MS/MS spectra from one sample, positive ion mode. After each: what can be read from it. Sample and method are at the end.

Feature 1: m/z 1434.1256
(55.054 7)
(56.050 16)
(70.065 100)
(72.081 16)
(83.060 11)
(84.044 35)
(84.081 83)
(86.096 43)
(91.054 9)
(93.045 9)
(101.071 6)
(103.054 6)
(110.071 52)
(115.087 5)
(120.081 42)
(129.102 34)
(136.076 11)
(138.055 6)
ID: Fragments with one fitting formula: 138.055 C7H8NO2+, 136.076 C8H10NO+, 129.102 C6H13N2O+, 120.081 C8H10N+, 115.087 C5H11N2O+, 110.071 C5H8N3+, 103.054 C8H7+, 101.071 C4H9N2O+, 93.045 C5H5N2+, 91.054 C7H7+, 86.096 C5H12N+, 84.081 C5H10N+, 84.044 C4H6NO+, 83.060 C4H7N2+, 72.081 C4H10N+, 70.065 C4H8N+, 56.050 C3H6N+, 55.054 C4H7+. tR 5.2 min.

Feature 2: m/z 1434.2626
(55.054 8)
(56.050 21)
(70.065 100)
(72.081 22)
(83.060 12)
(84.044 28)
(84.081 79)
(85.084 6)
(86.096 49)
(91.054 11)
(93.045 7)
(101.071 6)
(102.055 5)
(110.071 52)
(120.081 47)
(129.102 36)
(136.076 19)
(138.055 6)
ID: Fragments with one fitting formula: 138.055 C7H8NO2+, 136.076 C8H10NO+, 129.102 C6H13N2O+, 120.081 C8H10N+, 110.071 C5H8N3+, 102.055 C4H8NO2+, 101.071 C4H9N2O+, 93.045 C5H5N2+, 91.054 C7H7+, 86.096 C5H12N+, 84.081 C5H10N+, 84.044 C4H6NO+, 83.060 C4H7N2+, 72.081 C4H10N+, 70.065 C4H8N+, 56.050 C3H6N+, 55.054 C4H7+. tR 5.2 min.

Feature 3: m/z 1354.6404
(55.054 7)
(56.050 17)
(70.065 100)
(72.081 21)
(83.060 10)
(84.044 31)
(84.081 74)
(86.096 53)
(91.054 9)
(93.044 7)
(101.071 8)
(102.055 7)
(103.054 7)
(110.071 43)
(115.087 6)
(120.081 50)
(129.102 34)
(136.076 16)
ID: Fragments with one fitting formula: 136.076 C8H10NO+, 129.102 C6H13N2O+, 120.081 C8H10N+, 115.087 C5H11N2O+, 110.071 C5H8N3+, 103.054 C8H7+, 102.055 C4H8NO2+, 101.071 C4H9N2O+, 93.044 C5H5N2+, 91.054 C7H7+, 86.096 C5H12N+, 84.081 C5H10N+, 84.044 C4H6NO+, 83.060 C4H7N2+, 72.081 C4H10N+, 70.065 C4H8N+, 56.050 C3H6N+, 55.054 C4H7+. tR 5.2 min.

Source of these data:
Source: Mus musculus
Acquired on: Q Exactive
Run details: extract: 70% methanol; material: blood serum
Study: BAAT knockout mouse metabolome
Tags: Mouse, bile acid, BAAT
